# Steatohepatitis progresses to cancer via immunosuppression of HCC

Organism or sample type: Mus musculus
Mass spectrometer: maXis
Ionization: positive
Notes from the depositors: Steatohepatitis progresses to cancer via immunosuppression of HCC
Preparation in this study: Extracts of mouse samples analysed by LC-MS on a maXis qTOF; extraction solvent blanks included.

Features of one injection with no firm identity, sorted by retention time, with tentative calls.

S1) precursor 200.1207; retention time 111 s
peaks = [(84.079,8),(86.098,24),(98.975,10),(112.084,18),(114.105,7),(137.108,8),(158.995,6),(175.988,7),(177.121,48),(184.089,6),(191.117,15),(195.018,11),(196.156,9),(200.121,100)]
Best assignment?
Fragments with one fitting formula: 137.108 C8H13N2+, 84.079 C5H10N+. No formula scored well. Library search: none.

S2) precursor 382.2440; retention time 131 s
peaks = [(86.098,25),(110.070,42,"C5H8N3+"),(120.079,14,"C8H10N+"),(136.074,16,"C8H10NO+"),(164.069,13,"C9H10NO2+"),(178.130,17,"C5H16N5O2+"),(182.080,22,"C9H12NO3+"),(215.141,12,"C15H19O+"),(223.153,56,"C11H19N4O+"),(251.146,26,"C12H19N4O2+"),(263.137,13,"C14H19N2O3+"),(380.212,13),(380.716,21),(382.241,100,"precursor")]
Best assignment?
Ion formula probably C18H32N5O4+.
Structure candidates for C18H31N5O4 [M+H]+, most likely first: CC(C)CC(NC(=O)C(CC(C)C)NC(=O)C(N)Cc1cnc[nH]1)C(=O)O: 14% | CC(C)CC(N)C(=O)NC(Cc1cnc[nH]1)C(=O)NC(CC(C)C)C(=O)O: 9% | CCC(C)C(NC(=O)C(NC(=O)C(N)Cc1cnc[nH]1)C(C)CC)C(=O)O: 6% | CCC(C)C(NC(=O)C(N)Cc1cnc[nH]1)C(=O)NC(CC(C)C)C(=O)O: 5% | CCC(C)C(NC(=O)C(Cc1cnc[nH]1)NC(=O)C(N)CC(C)C)C(=O)O: 5% | something else: 61%

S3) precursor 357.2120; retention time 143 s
peaks = [(86.097,48,"C5H12N+"),(102.055,26,"C4H8NO2+"),(132.101,29,"C6H14NO2+"),(136.075,22,"C8H10NO+"),(185.126,21,"C9H17N2O2+"),(201.121,58,"C9H17N2O3+"),(209.094,23),(215.139,19,"C10H19N2O3+"),(229.116,100,"C10H17N2O4+"),(229.152,20,"C11H21N2O3+"),(243.131,71,"C11H19N2O4+"),(339.202,79,"C16H27N4O4+ (H2O lost)"),(340.186,24,"C16H26N3O5+ (NH3 lost)"),(357.207,26)]
What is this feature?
Ion formula probably C16H29N4O5+.

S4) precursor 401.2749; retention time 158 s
peaks = [(86.097,100,"C5H12N+"),(120.079,91,"C8H10N+"),(159.093,36),(171.073,70),(171.114,84,"C8H15N2O2+"),(185.128,92,"C9H17N2O2+"),(215.135,34,"C10H19N2O3+"),(217.157,45,"C15H21O+"),(231.170,42,"C11H23N2O3+"),(235.106,31),(260.142,27),(284.158,31,"C13H22N3O4+"),(284.194,61,"C14H26N3O3+"),(401.273,63,"precursor")]
What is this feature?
Ion formula probably C19H37N4O5+. The call may need more than this one scan.

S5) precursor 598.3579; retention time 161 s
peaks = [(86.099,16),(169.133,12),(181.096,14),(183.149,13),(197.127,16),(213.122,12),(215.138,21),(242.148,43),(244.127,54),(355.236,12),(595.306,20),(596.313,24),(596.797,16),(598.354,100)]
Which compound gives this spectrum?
No formula scored well. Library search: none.

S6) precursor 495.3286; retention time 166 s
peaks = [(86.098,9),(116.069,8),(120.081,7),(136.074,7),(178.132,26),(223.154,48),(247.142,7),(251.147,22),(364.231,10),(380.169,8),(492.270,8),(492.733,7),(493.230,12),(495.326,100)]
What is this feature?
Fragments with one fitting formula: 120.081 C8H10N+, 116.069 C5H10NO2+. No formula scored well. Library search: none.

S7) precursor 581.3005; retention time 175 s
peaks = [(120.080,97,"C8H10N+"),(136.077,16),(157.110,22),(225.170,22,"C11H21N4O+"),(265.154,63),(296.208,18),(385.220,36),(449.232,24),(522.759,57),(523.261,30),(578.290,19),(578.321,26),(579.304,21),(581.301,100,"precursor")]
Best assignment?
Ion formula probably C28H42N6NaO6+. This ion alone may not settle the call.

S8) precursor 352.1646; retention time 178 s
peaks = [(86.097,12,"C5H12N+"),(116.070,6,"C5H10NO2+"),(120.080,100,"C8H10N+"),(121.083,16),(132.101,15,"C6H14NO2+"),(146.059,12,"C9H8NO+"),(188.069,29,"C11H10NO2+"),(191.116,23,"C11H15N2O+"),(203.136,18),(205.095,15,"C11H13N2O2+"),(219.109,46),(220.115,8),(350.207,22),(352.164,46,"precursor")]
What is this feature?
Likely H-phe-trp-oh, NC(Cc1ccccc1)C(=O)NC(Cc1c[nH]c2ccccc12)C(=O)O or a close isomer (C20H21N3O3, [M+H]+). Class: Carboxylic acids and derivatives.
Structure candidates for C20H21N3O3 [M+H]+, most likely first: H-phe-trp-oh, NC(Cc1ccccc1)C(=O)NC(Cc1c[nH]c2ccccc12)C(=O)O: 77% | something else: 23%
